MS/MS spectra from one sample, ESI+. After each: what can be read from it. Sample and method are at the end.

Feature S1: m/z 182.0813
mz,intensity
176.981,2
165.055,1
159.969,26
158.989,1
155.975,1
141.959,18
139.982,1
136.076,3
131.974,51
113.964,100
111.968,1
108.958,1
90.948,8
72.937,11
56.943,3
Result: Best ion formula, uncertain: C9H12NO3+. This ion alone may not settle the call. Much of the strong signal is not assigned to this ion. RT = 49 s

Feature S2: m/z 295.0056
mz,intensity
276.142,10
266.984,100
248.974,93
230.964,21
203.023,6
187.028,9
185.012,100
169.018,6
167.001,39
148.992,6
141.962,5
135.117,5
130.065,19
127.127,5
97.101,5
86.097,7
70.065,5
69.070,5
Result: Low-mass fragments fit 86.097 C5H12N+, 70.065 C4H8N+, 69.070 C5H9+. RT = 50 s

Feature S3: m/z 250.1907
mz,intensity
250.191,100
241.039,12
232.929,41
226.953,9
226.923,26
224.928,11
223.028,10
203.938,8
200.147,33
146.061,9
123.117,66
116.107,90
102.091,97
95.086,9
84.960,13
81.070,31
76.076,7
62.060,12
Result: Low-mass fragments fit 123.117 C9H15+, 116.107 C6H14NO+, 102.091 C5H12NO+. Tentative formulas, best first: C14H24N3O+, score 0.09. RT = 146 s

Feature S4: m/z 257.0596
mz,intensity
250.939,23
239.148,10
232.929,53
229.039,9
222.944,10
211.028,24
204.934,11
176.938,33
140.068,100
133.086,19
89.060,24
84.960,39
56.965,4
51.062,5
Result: Low-mass fragments fit 89.060 C4H9O2+. RT = 224 s

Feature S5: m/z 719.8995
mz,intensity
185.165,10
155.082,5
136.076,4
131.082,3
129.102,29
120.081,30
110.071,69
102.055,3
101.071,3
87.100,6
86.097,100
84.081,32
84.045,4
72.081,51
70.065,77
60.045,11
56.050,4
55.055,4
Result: Low-mass fragments fit 110.071 C5H8N3+, 86.097 C5H12N+, 70.065 C4H8N+. RT = 267 s

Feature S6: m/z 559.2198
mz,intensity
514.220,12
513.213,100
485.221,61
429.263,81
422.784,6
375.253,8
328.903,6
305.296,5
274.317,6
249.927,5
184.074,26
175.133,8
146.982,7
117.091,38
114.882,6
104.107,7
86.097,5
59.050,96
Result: Mass differences fit C2H2O3 to 485.221. Low-mass fragments fit 117.091 C6H13O2+, 104.107 C5H14NO+, 59.050 C3H7O+. RT = 295 s

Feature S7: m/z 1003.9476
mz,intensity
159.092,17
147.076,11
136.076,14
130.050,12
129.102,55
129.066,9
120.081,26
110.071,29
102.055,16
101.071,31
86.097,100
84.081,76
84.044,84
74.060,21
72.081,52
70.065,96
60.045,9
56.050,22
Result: Low-mass fragments fit 86.097 C5H12N+, 84.044 C4H6NO+, 70.065 C4H8N+. RT = 311 s

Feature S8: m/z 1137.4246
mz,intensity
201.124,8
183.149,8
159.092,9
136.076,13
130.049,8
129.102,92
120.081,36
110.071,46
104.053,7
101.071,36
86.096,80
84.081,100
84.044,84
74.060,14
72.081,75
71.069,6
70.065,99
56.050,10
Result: Low-mass fragments fit 129.102 C6H13N2O+, 84.081 C5H10N+, 70.065 C4H8N+. RT = 322 s

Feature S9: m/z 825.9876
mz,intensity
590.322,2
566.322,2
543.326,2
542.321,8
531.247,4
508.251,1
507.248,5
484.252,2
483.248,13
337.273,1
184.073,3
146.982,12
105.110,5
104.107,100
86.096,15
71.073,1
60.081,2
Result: Low-mass fragments fit 104.107 C5H14NO+, 86.096 C5H12N+. RT = 365 s

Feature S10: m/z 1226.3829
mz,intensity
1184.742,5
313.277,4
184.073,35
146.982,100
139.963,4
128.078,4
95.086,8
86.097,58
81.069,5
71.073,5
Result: Low-mass fragments fit 95.086 C7H11+, 86.097 C5H12N+. RT = 483 s

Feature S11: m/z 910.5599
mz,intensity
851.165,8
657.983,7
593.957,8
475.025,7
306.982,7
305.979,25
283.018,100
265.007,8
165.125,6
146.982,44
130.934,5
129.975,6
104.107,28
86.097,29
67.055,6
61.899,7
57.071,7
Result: Low-mass fragments fit 104.107 C5H14NO+, 86.097 C5H12N+, 67.055 C5H7+. RT = 489 s
